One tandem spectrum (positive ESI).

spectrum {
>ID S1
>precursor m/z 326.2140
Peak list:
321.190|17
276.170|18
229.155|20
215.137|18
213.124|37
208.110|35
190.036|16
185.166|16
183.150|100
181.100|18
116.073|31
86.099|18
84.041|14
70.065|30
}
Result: Ion formula probably C21H28NO2+. This scan alone may not settle the call. Much of the strong signal is not assigned to this ion. tR 130 s.

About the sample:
Species: Pseudomonas aeruginosa
Mass spectrometer: microTOF LC
Study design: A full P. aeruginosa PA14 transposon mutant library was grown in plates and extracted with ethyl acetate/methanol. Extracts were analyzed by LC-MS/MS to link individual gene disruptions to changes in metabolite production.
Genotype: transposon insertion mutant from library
Extract: ethyl acetate/methanol
Strain: PA14
Project: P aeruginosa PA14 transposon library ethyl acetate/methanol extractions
Tags: proteomics
MassIVE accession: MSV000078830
